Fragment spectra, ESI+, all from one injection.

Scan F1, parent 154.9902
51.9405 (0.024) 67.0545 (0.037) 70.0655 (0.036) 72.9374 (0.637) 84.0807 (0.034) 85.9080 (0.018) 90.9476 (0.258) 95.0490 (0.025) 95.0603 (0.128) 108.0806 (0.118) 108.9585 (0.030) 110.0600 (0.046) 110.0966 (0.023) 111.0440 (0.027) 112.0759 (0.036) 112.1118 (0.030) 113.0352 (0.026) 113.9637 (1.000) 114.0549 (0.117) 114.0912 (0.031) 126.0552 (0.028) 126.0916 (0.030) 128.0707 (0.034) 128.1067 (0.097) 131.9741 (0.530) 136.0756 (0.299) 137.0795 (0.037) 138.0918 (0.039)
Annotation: Likely iron adduct ion: FeC4H7N2O+. tR 155 s.

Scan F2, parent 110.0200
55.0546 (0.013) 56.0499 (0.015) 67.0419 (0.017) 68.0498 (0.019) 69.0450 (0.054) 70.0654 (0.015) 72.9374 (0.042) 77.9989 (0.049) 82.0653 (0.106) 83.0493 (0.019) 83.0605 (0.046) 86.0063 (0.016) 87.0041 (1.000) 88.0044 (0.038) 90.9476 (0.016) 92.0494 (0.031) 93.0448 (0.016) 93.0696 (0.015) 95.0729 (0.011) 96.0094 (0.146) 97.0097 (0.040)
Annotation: Likely magnesium adduct ion: MgC2H4N3O+. tR 161 s.

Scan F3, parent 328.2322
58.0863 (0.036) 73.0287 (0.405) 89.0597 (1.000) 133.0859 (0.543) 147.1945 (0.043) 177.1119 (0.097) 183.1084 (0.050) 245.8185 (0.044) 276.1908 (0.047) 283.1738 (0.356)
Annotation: Likely formula C14H30O7 ([M+NH4]+, ion C14H34NO7+). tR 165 s.
Candidates for C14H30O7 [M+NH4]+, with the chance of each: CCOCCOCCOCCOCCOCCOCCO (0.36); something else (0.64)
Annotated peaks: 283.1738 C12H27O7+ loss of C2H7N; 177.1119 C8H17O4+; 133.0859 C6H13O3+; 89.0597 C4H9O2+; 73.0287 C3H5O2+

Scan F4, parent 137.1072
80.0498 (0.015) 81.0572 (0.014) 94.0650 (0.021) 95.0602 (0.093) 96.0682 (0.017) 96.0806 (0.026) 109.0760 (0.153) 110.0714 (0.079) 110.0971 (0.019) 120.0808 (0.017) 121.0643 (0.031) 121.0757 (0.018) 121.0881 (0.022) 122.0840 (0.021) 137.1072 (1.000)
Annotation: Likely formula C8H12N2 ([M+H]+, ion C8H13N2+). tR 171 s.
Annotated peaks: 137.1072 precursor; 122.0840 C7H10N2+•; 121.0881 C8H11N+•; 121.0757 C7H9N2+ loss of CH4; 120.0808 C8H10N+ loss of NH3; 110.0971 C7H12N+ loss of HCN; 109.0760 C6H9N2+ loss of C2H4; 96.0806 C6H10N+ loss of C2H3N; 95.0602 C5H7N2+ loss of C3H6; 94.0650 C6H8N+ loss of C2H5N; 80.0498 C5H6N+ loss of C3H7N

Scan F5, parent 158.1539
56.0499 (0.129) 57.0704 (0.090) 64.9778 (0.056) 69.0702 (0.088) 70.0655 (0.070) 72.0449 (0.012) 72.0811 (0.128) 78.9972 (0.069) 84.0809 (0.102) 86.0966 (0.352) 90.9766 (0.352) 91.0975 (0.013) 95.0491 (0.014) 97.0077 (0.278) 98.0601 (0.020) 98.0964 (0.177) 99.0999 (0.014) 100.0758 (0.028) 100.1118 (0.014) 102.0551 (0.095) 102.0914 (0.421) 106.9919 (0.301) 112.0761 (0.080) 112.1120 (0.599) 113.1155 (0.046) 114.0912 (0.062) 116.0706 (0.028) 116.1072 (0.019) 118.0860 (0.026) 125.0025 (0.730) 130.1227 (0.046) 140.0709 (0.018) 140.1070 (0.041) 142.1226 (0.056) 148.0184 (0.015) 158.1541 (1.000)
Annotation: Likely formula C9H19NO ([M+H]+, ion C9H20NO+). tR 160 s.
Annotated peaks: 158.1541 precursor; 142.1226 C8H16NO+ loss of CH4; 130.1227 C7H16NO+ loss of C2H4; 114.0912 C6H12NO+ loss of C3H8; 112.1120 C7H14N+ loss of C2H6O; 102.0914 C5H12NO+ loss of C4H8; 98.0964 C6H12N+ loss of C3H8O; 86.0966 C5H12N+ loss of C4H8O; 84.0809 C5H10N+ loss of C4H10O; 72.0811 C4H10N+ loss of C5H10O; 70.0655 C4H8N+ loss of C5H12O; 69.0702 C5H9+ loss of C4H11NO; 57.0704 C4H9+; 56.0499 C3H6N+

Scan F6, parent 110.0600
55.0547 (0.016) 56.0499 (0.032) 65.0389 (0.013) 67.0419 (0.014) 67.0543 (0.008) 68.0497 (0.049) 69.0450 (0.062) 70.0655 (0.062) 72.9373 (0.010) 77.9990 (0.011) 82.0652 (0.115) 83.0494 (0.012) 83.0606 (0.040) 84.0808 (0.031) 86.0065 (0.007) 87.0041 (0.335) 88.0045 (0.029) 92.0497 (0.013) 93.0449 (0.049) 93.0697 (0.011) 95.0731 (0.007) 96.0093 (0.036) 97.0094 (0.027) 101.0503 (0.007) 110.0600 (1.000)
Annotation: Likely formula C6H7NO ([M+H]+, ion C6H8NO+). tR 163 s.

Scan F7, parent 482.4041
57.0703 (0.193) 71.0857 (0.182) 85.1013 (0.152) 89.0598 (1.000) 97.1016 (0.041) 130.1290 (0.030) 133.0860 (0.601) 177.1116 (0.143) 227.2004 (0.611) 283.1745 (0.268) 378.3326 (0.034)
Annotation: Likely formula C25H52O7 ([M+NH4]+, ion C25H56NO7+). This scan alone may not settle the call. tR 161 s.
Candidates for C25H52O7 [M+NH4]+, with the chance of each: CCCCCCCCCCCCCOCCOCCOCCOCCOCCOCCO (0.25); CC(C)CCCCCCCCCCOCCOCCOCCOCCOCCOCCO (0.08); something else (0.67)
Annotated peaks: 283.1745 C12H27O7+; 227.2004 C14H27O2+; 97.1016 C7H13+; 85.1013 C6H13+; 71.0857 C5H11+; 57.0703 C4H9+

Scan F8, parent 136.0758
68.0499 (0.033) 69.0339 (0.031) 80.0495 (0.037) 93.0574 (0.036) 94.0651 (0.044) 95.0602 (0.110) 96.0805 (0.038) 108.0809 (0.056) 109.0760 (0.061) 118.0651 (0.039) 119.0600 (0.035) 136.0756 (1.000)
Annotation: Ion formula C8H10NO+; adduct and structure open. tR 151 s.
Annotated peaks: 136.0756 precursor; 118.0651 C8H8N+ loss of H2O; 108.0809 C7H10N+ loss of CO; 94.0651 C6H8N+ loss of C2H2O; 93.0574 C6H7N+•; 80.0495 C5H6N+ loss of C3H4O; 69.0339 C4H5O+ loss of C4H5N; 68.0499 C4H6N+ loss of C4H4O

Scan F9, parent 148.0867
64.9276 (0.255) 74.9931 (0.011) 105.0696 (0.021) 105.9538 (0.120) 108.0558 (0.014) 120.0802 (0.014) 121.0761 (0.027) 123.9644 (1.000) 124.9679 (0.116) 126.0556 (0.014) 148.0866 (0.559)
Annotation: Tentative composition C8H10N3+. This spectrum alone may not be enough to confirm it. Much of the strong signal is not assigned to this ion. tR 166 s.

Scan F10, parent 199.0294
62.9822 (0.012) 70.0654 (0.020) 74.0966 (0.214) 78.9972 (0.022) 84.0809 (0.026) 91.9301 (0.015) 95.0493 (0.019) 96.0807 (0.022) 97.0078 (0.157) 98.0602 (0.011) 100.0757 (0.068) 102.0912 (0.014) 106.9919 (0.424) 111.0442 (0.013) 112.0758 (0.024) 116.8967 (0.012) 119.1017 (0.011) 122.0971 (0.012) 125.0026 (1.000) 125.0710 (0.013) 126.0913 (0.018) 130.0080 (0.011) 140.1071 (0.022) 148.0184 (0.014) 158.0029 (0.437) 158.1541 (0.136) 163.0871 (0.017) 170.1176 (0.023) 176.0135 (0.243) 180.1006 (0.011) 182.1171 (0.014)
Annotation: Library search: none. No formula scored well. tR 156 s.

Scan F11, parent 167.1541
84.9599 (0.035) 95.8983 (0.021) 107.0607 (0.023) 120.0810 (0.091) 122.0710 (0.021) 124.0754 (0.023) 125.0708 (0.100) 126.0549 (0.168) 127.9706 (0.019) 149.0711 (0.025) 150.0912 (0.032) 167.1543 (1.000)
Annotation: Tentative composition C10H19N2+. tR 163 s.

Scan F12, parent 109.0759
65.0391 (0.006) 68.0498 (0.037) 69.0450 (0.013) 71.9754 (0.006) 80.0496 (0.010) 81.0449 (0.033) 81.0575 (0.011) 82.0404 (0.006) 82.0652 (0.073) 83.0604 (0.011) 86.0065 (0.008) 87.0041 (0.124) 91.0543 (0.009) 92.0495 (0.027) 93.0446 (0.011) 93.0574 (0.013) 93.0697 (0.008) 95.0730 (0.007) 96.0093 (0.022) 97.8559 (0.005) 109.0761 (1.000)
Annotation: Likely formula C6H8N2 ([M+H]+, ion C6H9N2+). tR 164 s.
Candidates for C6H8N2 [M+H]+, with the chance of each: 2,6-dimethylpyrazine, Cc1cncc(C)n1 (0.11); 2,3-dimethylpyrazine, Cc1nccnc1C (0.06); 2,4-dimethylpyrimidine, Cc1ccnc(C)n1 (0.05); 2,5-dimethylpyrazine, Cc1cnc(C)cn1 (0.04); something else (0.74)
Annotated peaks: 109.0761 precursor; 93.0574 C6H7N+•; 93.0446 C5H5N2+ loss of CH4; 92.0495 C6H6N+ loss of NH3; 83.0604 C4H7N2+ loss of C2H2; 82.0652 C5H8N+ loss of HCN; 81.0449 C4H5N2+ loss of C2H4; 80.0496 C5H6N+ loss of CH3N; 69.0450 C3H5N2+ loss of C3H4; 68.0498 C4H6N+ loss of C2H3N; 65.0391 C5H5+ loss of CH4N2

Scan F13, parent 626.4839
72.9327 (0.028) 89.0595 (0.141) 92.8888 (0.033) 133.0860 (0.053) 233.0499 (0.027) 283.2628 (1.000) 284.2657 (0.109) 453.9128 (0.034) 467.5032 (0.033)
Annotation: [M+NH4]+ of C32H64O10; probably CCCCCCCCCCCCCCCC(=O)OCCOCCOCCOCCOCCOCCOCCOCCO or a near isomer. Likely class: Fatty Acyls. tR 167 s.
Candidates for C32H64O10 [M+NH4]+, with the chance of each: CCCCCCCCCCCCCCCC(=O)OCCOCCOCCOCCOCCOCCOCCOCCO (0.79); something else (0.21)
Annotated peaks: 283.2628 C18H35O2+; 133.0860 C6H13O3+; 89.0595 C4H9O2+

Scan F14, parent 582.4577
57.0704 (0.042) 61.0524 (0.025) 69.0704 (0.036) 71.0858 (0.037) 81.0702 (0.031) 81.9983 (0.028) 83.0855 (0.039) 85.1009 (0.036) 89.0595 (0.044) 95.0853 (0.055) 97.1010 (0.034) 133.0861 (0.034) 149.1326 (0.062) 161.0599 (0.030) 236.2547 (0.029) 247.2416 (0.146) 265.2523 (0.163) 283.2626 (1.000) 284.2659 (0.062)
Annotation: Tentative composition C30H64NO9+. tR 167 s.
Annotated peaks: 283.2626 C18H35O2+; 265.2523 C18H33O+; 247.2416 C18H31+; 149.1326 C11H17+; 95.0853 C7H11+; 89.0595 C4H9O2+; 57.0704 C4H9+

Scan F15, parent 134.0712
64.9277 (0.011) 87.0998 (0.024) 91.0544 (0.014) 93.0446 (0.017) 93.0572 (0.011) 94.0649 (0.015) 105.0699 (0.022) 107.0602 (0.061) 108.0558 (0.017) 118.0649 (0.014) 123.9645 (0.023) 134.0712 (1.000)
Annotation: Likely formula C7H7N3 ([M+H]+, ion C7H8N3+). tR 171 s.
Annotated peaks: 134.0712 precursor; 108.0558 C5H6N3+ loss of C2H2; 107.0602 C6H7N2+ loss of HCN; 94.0649 C6H8N+ loss of CN2; 93.0572 C6H7N+•; 93.0446 C5H5N2+ loss of C2H3N

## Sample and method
MS platform: Q Exactive
Study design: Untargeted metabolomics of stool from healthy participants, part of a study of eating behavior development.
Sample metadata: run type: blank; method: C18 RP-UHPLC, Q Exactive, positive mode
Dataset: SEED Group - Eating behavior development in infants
